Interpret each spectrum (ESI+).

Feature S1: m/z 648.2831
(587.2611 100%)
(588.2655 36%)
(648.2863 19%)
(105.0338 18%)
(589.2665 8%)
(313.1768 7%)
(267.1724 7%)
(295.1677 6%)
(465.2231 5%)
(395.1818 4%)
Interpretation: Candidate ion formulas, none certain: C36H42NO10+ (score 0.12, explains 97%). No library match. Retention time: 6.6 min.

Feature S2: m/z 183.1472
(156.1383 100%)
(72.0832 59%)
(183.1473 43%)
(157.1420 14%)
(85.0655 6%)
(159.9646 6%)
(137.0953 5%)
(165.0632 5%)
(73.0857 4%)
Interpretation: Likely formula C10H18N2O ([M+H]+, ion C10H19N2O+). This scan alone may not settle the call. Retention time: 6.6 min.
Structure candidates, most likely first: N-(1-cyano-2-methylpropyl)-3-methylbutanamide, CC(C)CC(=O)NC(C#N)C(C)C as [M+H]+: 0.07 | Valrocemide, CCCC(CCC)C(=O)NCC(N)=O as [M+H-H2O]+: 0.03 | N-(1-cyano-2-methylpropyl)-2,2-dimethylpropanamide, CC(C)C(C#N)NC(=O)C(C)(C)C as [M+H]+: 0.03 | other: 0.87
Peak assignments: 85.0655: C5H9O+ loss of C5H10N2 | 137.0953: C9H13O+ loss of CH6N2 | 156.1383: C9H18NO+ loss of HCN | 183.1473: C10H19N2O+ (precursor)

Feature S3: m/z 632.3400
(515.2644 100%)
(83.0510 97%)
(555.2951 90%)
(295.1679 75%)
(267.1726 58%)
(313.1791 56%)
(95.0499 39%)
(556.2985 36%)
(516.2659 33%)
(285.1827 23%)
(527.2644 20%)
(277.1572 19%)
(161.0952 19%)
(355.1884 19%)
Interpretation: Tentatively CC=C(C)C(=O)OC1C(C)C(=O)C23CC(C)C(OC(C)=O)C2(C=C(C)C(OC(C)=O)C(OC(=O)C(C)=CC)C2C1C2(C)C)O3 or a related isomer (C34H46O10, [M+NH4]+). Retention time: 6.6 min.
Peak assignments: 95.0499: C6H7O+ | 161.0952: C11H13O+ | 267.1726: C19H23O+ | 277.1572: C20H21O+ | 285.1827: C19H25O2+ | 295.1679: C20H23O2+ | 313.1791: C20H25O3+ | 355.1884: C22H27O4+ | 515.2644: C29H39O8+ loss of C5H11NO2 | 527.2644: C30H39O8+ loss of C4H11NO2 | 555.2951: C32H43O8+ loss of C2H7NO2

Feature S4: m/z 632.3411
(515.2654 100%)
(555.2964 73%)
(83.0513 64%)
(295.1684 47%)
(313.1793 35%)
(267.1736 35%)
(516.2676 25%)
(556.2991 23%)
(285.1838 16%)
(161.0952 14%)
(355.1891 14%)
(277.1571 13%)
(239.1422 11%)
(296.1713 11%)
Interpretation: Tentatively CC=C(C)C(=O)OC1C(C)C(=O)C23CC(C)C(OC(C)=O)C2(C=C(C)C(OC(C)=O)C(OC(=O)C(C)=CC)C2C1C2(C)C)O3 or a related isomer (C34H46O10, [M+NH4]+). Retention time: 6.6 min.
Peak assignments: 161.0952: C11H13O+ | 239.1422: C17H19O+ | 267.1736: C19H23O+ | 277.1571: C20H21O+ | 285.1838: C19H25O2+ | 295.1684: C20H23O2+ | 313.1793: C20H25O3+ | 355.1891: C22H27O4+ | 515.2654: C29H39O8+ loss of C5H11NO2 | 555.2964: C32H43O8+ loss of C2H7NO2

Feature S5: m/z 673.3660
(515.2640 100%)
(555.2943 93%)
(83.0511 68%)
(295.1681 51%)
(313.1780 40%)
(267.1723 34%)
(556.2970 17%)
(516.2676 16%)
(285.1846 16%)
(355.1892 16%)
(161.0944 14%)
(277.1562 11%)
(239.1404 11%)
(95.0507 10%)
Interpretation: Ion formula probably C36H53N2O10+. This ion alone may not settle the call. Retention time: 6.6 min.
Peak assignments: 95.0507: C6H7O+ | 161.0944: C11H13O+ | 285.1846: C19H25O2+

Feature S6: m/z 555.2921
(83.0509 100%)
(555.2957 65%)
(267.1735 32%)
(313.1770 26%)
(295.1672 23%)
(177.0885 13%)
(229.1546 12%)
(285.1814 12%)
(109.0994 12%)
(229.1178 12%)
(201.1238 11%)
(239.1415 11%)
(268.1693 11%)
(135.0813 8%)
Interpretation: Ion formula probably C32H43O8+. Retention time: 6.6 min.

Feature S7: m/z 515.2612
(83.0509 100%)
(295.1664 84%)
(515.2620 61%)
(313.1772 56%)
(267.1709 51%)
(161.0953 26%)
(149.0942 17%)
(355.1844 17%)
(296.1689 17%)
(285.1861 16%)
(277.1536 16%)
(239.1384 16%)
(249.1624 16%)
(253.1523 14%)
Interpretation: Ion formula probably C29H39O8+. Retention time: 6.6 min.
Peak assignments: 149.0942: C10H13O+ | 161.0953: C11H13O+ | 249.1624: C19H21+ | 267.1709: C19H23O+ | 285.1861: C19H25O2+ | 295.1664: C20H23O2+ | 313.1772: C20H25O3+ | 515.2620: C29H39O8+ (precursor)

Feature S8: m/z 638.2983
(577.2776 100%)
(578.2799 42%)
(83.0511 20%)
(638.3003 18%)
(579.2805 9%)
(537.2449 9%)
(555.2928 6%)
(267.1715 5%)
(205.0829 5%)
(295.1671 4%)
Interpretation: Likely formula C35H43NO10 ([M+H]+, ion C35H44NO10+). This scan alone may not settle the call. Retention time: 6.6 min.
Structure candidates for C35H43NO10 [M+H]+, most likely first: C=C(C)C1C=CC(OC(=O)c2cccnc2)C23COC(C)(C(=O)C4(OC(C)=O)CC(C)C(OC(=O)CC)C4C2OC(=O)CCC)C13: 0.07 | C=C(C)C1C=CC(OC(=O)c2ccccn2)C23COC(C)(C(=O)C4(OC(C)=O)CC(C)C(OC(=O)CC)C4C2OC(=O)CCC)C13: 0.03 | C=C(C)C1C=CC(OC(=O)c2cccnc2)C23COC(C)(C(=O)C4(OC(C)=O)CC(C)C(OC(=O)CCC)C4C2OC(=O)CC)C13: 0.03 | C=C(C)C1C=CC(OC(=O)c2ccccn2)C23COC(C)(C(=O)C4(OC(C)=O)CC(C)C(OC(=O)CCC)C4C2OC(=O)CC)C13: 0.03 | other: 0.84
Peak assignments: 267.1715: C19H23O+ | 295.1671: C20H23O2+ | 537.2449: C31H37O8+ loss of C4H7NO2 | 555.2928: C32H43O8+ loss of C3HNO2 | 577.2776: C34H41O8+ loss of CH3NO2 | 638.3003: C35H44NO10+ (precursor)

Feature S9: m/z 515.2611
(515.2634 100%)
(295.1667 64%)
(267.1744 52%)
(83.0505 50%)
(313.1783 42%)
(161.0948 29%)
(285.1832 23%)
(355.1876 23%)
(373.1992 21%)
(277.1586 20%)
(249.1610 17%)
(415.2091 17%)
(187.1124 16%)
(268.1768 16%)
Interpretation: Ion formula probably C29H39O8+. Retention time: 6.7 min.
Peak assignments: 83.0505: C5H7O+ | 161.0948: C11H13O+ | 187.1124: C13H15O+ | 249.1610: C19H21+ | 267.1744: C19H23O+ | 277.1586: C20H21O+ | 285.1832: C19H25O2+ | 295.1667: C20H23O2+ | 313.1783: C20H25O3+ | 355.1876: C22H27O4+ loss of C7H12O4 | 373.1992: C22H29O5+ loss of C7H10O3 | 415.2091: C24H31O6+ loss of C5H8O2 | 515.2634: C29H39O8+ (precursor)

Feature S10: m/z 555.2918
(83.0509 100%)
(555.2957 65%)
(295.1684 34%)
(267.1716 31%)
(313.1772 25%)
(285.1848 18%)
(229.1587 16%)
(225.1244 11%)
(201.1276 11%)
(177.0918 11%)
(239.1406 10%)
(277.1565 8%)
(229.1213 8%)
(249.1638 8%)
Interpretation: Ion formula probably C32H43O8+. Retention time: 6.7 min.
Peak assignments: 83.0509: C5H7O+ | 177.0918: C11H13O2+ | 201.1276: C14H17O+ | 225.1244: C16H17O+ | 229.1213: C15H17O2+ | 229.1587: C16H21O+ | 239.1406: C17H19O+ | 249.1638: C19H21+ | 267.1716: C19H23O+ | 277.1565: C20H21O+ | 285.1848: C19H25O2+ | 295.1684: C20H23O2+ | 313.1772: C20H25O3+ | 555.2957: C32H43O8+ (precursor)

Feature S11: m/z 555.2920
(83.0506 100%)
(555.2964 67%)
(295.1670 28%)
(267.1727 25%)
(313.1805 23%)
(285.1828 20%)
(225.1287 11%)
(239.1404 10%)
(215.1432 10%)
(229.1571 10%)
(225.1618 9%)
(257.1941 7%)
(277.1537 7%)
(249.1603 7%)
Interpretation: Ion formula probably C32H43O8+. Retention time: 6.7 min.
Peak assignments: 83.0506: C5H7O+ | 215.1432: C15H19O+ | 225.1287: C16H17O+ | 225.1618: C17H21+ | 229.1571: C16H21O+ | 239.1404: C17H19O+ | 249.1603: C19H21+ | 267.1727: C19H23O+ | 285.1828: C19H25O2+ | 295.1670: C20H23O2+ | 313.1805: C20H25O3+ | 555.2964: C32H43O8+ (precursor)

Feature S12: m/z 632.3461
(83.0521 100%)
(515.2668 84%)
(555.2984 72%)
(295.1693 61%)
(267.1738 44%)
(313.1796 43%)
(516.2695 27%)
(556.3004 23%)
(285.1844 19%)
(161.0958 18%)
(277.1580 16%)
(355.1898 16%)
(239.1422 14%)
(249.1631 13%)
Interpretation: Composition C34H50NO10+; not identified further. Retention time: 6.7 min.
Peak assignments: 161.0958: C11H13O+ | 239.1422: C17H19O+ | 249.1631: C19H21+ | 267.1738: C19H23O+ | 277.1580: C20H21O+ | 285.1844: C19H25O2+ | 295.1693: C20H23O2+ | 313.1796: C20H25O3+ | 355.1898: C22H27O4+ | 515.2668: C29H39O8+ loss of C5H11NO2 | 555.2984: C32H43O8+ loss of C2H7NO2

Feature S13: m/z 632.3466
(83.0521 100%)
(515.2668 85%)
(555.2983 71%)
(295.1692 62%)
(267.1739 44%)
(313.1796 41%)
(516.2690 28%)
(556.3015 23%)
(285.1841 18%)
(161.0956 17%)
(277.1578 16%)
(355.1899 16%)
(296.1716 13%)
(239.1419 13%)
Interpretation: Composition C34H50NO10+; not identified further. Retention time: 6.7 min.
Peak assignments: 161.0956: C11H13O+ | 239.1419: C17H19O+ | 267.1739: C19H23O+ | 277.1578: C20H21O+ | 285.1841: C19H25O2+ | 295.1692: C20H23O2+ | 313.1796: C20H25O3+ | 355.1899: C22H27O4+ | 515.2668: C29H39O8+ loss of C5H11NO2 | 555.2983: C32H43O8+ loss of C2H7NO2

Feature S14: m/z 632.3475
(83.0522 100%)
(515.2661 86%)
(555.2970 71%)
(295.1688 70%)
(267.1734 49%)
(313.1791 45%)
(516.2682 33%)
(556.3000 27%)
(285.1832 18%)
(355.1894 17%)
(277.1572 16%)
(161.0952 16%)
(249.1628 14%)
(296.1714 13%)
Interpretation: Composition C34H50NO10+; not identified further. Retention time: 6.7 min.
Peak assignments: 161.0952: C11H13O+ | 249.1628: C19H21+ | 267.1734: C19H23O+ | 277.1572: C20H21O+ | 285.1832: C19H25O2+ | 295.1688: C20H23O2+ | 313.1791: C20H25O3+ | 355.1894: C22H27O4+ | 515.2661: C29H39O8+ loss of C5H11NO2 | 555.2970: C32H43O8+ loss of C2H7NO2

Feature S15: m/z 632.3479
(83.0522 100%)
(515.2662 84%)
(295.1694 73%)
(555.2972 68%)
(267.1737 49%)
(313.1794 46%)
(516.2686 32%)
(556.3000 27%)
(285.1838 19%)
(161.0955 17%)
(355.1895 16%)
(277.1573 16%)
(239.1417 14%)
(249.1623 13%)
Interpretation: Composition C34H50NO10+; not identified further. Retention time: 6.7 min.
Peak assignments: 161.0955: C11H13O+ | 239.1417: C17H19O+ | 249.1623: C19H21+ | 267.1737: C19H23O+ | 277.1573: C20H21O+ | 285.1838: C19H25O2+ | 295.1694: C20H23O2+ | 313.1794: C20H25O3+ | 355.1895: C22H27O4+ | 515.2662: C29H39O8+ loss of C5H11NO2 | 555.2972: C32H43O8+ loss of C2H7NO2

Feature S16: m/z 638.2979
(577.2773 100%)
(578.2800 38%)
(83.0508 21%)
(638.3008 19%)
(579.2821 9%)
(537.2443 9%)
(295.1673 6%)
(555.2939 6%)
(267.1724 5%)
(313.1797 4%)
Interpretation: Likely formula C35H43NO10 ([M+H]+, ion C35H44NO10+). This scan alone may not settle the call. Retention time: 6.8 min.
Structure candidates for C35H43NO10 [M+H]+, most likely first: C=C(C)C1C=CC(OC(=O)c2cccnc2)C23COC(C)(C(=O)C4(OC(C)=O)CC(C)C(OC(=O)CC)C4C2OC(=O)CCC)C13: 0.07 | C=C(C)C1C=CC(OC(=O)c2ccccn2)C23COC(C)(C(=O)C4(OC(C)=O)CC(C)C(OC(=O)CC)C4C2OC(=O)CCC)C13: 0.03 | C=C(C)C1C=CC(OC(=O)c2cccnc2)C23COC(C)(C(=O)C4(OC(C)=O)CC(C)C(OC(=O)CCC)C4C2OC(=O)CC)C13: 0.03 | C=C(C)C1C=CC(OC(=O)c2ccccn2)C23COC(C)(C(=O)C4(OC(C)=O)CC(C)C(OC(=O)CCC)C4C2OC(=O)CC)C13: 0.03 | other: 0.84
Peak assignments: 83.0508: C5H7O+ | 267.1724: C19H23O+ | 295.1673: C20H23O2+ | 313.1797: C20H25O3+ | 537.2443: C31H37O8+ loss of C4H7NO2 | 555.2939: C32H43O8+ loss of C3HNO2 | 577.2773: C34H41O8+ loss of CH3NO2 | 638.3008: C35H44NO10+ (precursor)

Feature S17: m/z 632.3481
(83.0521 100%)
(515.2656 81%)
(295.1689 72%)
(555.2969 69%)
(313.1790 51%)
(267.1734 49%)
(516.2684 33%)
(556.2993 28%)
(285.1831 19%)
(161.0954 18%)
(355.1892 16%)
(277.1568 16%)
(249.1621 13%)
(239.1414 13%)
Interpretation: Composition C34H50NO10+; not identified further. Retention time: 6.8 min.
Peak assignments: 161.0954: C11H13O+ | 239.1414: C17H19O+ | 249.1621: C19H21+ | 267.1734: C19H23O+ | 277.1568: C20H21O+ | 285.1831: C19H25O2+ | 295.1689: C20H23O2+ | 313.1790: C20H25O3+ | 355.1892: C22H27O4+ | 515.2656: C29H39O8+ loss of C5H11NO2 | 555.2969: C32H43O8+ loss of C2H7NO2

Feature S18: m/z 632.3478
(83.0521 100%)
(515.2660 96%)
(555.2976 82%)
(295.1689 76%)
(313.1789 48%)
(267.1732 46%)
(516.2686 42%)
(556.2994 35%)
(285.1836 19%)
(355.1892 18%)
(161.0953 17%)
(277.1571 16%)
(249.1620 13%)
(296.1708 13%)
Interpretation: Composition C34H50NO10+; not identified further. Retention time: 6.8 min.
Peak assignments: 161.0953: C11H13O+ | 249.1620: C19H21+ | 267.1732: C19H23O+ | 277.1571: C20H21O+ | 285.1836: C19H25O2+ | 295.1689: C20H23O2+ | 313.1789: C20H25O3+ | 355.1892: C22H27O4+ | 515.2660: C29H39O8+ loss of C5H11NO2 | 555.2976: C32H43O8+ loss of C2H7NO2

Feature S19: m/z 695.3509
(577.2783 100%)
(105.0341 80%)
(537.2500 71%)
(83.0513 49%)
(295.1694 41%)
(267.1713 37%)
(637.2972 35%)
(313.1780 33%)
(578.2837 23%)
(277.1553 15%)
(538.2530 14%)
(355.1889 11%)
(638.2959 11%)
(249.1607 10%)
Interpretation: Ion formula probably C38H51N2O10+. This ion alone may not settle the call. Retention time: 6.8 min.
Peak assignments: 105.0341: C7H5O+ | 295.1694: C20H23O2+ | 537.2500: C31H37O8+ loss of C7H14N2O2 | 637.2972: C36H45O10+ loss of C2H6N2 | 638.2959: C35H44NO10+ loss of C3H7N

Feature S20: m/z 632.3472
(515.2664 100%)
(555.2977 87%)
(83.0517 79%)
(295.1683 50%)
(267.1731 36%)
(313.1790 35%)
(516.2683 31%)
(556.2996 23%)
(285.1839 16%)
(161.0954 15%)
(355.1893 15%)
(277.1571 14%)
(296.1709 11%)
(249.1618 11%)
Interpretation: Tentatively CC=C(C)C(=O)OC1C(C)C(=O)C23CC(C)C(OC(C)=O)C2(C=C(C)C(OC(C)=O)C(OC(=O)C(C)=CC)C2C1C2(C)C)O3 or a related isomer (C34H46O10, [M+NH4]+). Retention time: 6.8 min.
Peak assignments: 161.0954: C11H13O+ | 249.1618: C19H21+ | 267.1731: C19H23O+ | 277.1571: C20H21O+ | 285.1839: C19H25O2+ | 295.1683: C20H23O2+ | 313.1790: C20H25O3+ | 355.1893: C22H27O4+ | 515.2664: C29H39O8+ loss of C5H11NO2 | 555.2977: C32H43O8+ loss of C2H7NO2

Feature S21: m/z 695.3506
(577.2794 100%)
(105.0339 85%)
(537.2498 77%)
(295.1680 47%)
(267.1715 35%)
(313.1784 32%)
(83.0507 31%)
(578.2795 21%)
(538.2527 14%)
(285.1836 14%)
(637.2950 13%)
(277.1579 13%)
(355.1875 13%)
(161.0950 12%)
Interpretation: Ion formula probably C38H51N2O10+. This ion alone may not settle the call. Retention time: 6.8 min.
Peak assignments: 83.0507: C5H7O+ | 105.0339: C7H5O+ | 161.0950: C11H13O+ | 277.1579: C20H21O+ | 537.2498: C31H37O8+ loss of C7H14N2O2 | 578.2795: C33H40NO8+ loss of C5H11NO2 | 637.2950: C36H45O10+ loss of C2H6N2

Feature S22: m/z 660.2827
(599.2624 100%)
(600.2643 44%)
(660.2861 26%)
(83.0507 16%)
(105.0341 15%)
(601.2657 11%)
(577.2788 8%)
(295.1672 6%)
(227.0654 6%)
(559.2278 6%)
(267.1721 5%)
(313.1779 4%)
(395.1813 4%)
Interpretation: Likely formula C35H43NO10 ([M+Na]+, ion C35H43NNaO10+). This scan alone may not settle the call. Retention time: 6.8 min.
Structure candidates for C35H43NO10 [M+Na]+, most likely first: C=C(C)C1C=CC(OC(=O)c2ccccn2)C23COC(C)(C(=O)C4(OC(C)=O)CC(C)C(OC(=O)CCC)C4C2OC(=O)CC)C13: 0.07 | C=C(C)C1C=CC(OC(=O)c2ccccn2)C23COC(C)(C(=O)C4(OC(C)=O)CC(C)C(OC(=O)CC)C4C2OC(=O)CCC)C13: 0.06 | other: 0.87
Peak assignments: 83.0507: C5H7O+ | 105.0341: C7H5O+ | 227.0654: C12H12NaO3+ | 599.2624: C34H40NaO8+ loss of CH3NO2

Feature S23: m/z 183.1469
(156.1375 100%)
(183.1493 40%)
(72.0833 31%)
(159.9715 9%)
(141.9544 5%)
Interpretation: Likely formula C10H18N2O ([M+H]+, ion C10H19N2O+). This scan alone may not settle the call. Retention time: 6.8 min.
Structure candidates, most likely first: N-(1-cyano-2-methylpropyl)-3-methylbutanamide, CC(C)CC(=O)NC(C#N)C(C)C as [M+H]+: 0.07 | Valrocemide, CCCC(CCC)C(=O)NCC(N)=O as [M+H-H2O]+: 0.04 | N-(1-cyano-2-methylpropyl)-2,2-dimethylpropanamide, CC(C)C(C#N)NC(=O)C(C)(C)C as [M+H]+: 0.03 | other: 0.86
Peak assignments: 156.1375: C9H18NO+ loss of HCN | 183.1493: C10H19N2O+ (precursor)

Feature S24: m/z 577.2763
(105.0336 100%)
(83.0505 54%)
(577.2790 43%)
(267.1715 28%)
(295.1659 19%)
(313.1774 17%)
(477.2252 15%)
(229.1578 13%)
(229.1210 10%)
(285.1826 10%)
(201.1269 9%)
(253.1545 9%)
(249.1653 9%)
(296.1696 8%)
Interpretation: Low-mass fragments fit 83.0505 C5H7O+. Candidate ion formulas, none certain: C27H46O11P+ (score 0.11, explains 100%). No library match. Retention time: 6.9 min.

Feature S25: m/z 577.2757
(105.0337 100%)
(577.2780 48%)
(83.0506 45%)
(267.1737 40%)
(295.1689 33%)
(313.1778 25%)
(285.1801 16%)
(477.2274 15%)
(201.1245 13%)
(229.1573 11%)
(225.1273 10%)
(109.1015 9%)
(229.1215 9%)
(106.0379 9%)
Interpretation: Low-mass fragments fit 109.1015 C8H13+, 83.0506 C5H7O+. Candidate ion formulas, none certain: C32H42NaO8+ (score 0.10, explains 100%). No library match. Retention time: 6.9 min.

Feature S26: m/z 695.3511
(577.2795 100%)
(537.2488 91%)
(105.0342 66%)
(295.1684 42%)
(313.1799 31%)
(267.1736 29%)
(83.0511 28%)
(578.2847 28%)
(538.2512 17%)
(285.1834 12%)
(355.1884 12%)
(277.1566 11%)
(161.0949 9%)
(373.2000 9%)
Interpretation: Ion formula probably C38H51N2O10+. This ion alone may not settle the call. Retention time: 6.9 min.
Peak assignments: 105.0342: C7H5O+ | 161.0949: C11H13O+ | 267.1736: C19H23O+ | 295.1684: C20H23O2+ | 313.1799: C20H25O3+

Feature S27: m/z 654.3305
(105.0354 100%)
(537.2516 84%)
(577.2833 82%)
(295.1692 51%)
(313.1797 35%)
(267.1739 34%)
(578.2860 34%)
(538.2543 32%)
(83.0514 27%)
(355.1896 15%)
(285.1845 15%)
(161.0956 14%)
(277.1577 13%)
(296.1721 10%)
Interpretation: Composition C36H48NO10+; not identified further. Likely class: Prenol lipids. Retention time: 6.9 min.
Peak assignments: 161.0956: C11H13O+ | 267.1739: C19H23O+ | 277.1577: C20H21O+ | 285.1845: C19H25O2+ | 295.1692: C20H23O2+ | 313.1797: C20H25O3+ | 355.1896: C22H27O4+ | 537.2516: C31H37O8+ loss of C5H11NO2 | 577.2833: C34H41O8+ loss of C2H7NO2

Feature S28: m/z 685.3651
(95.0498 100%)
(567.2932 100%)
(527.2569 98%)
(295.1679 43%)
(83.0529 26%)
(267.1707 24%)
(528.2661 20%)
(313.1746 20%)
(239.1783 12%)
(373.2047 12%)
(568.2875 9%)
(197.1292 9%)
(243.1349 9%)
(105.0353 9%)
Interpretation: Ion formula probably C37H53N2O10+. This ion alone may not settle the call. Retention time: 6.9 min.
Peak assignments: 95.0498: C6H7O+ | 197.1292: C10H17N2O2+ | 239.1783: C18H23+ | 313.1746: C15H25N2O5+ | 373.2047: C15H33O10+ | 568.2875: C32H42NO8+ loss of C5H11NO2

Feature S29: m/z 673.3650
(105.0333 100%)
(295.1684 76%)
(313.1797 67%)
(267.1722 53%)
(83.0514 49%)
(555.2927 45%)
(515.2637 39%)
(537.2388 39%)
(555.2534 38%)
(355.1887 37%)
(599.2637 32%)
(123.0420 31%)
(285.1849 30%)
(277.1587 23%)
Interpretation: Candidate ion formulas, none certain: C41H50N2NaO5+ (score 0.10, explains 94%). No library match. Retention time: 6.9 min.

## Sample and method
Source given for the study: eudicotyledons
MS platform: Maxis II q-TOF
Preparation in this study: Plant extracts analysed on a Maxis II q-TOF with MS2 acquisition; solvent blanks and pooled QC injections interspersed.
Run details: material: stem
Project: Various plant parts
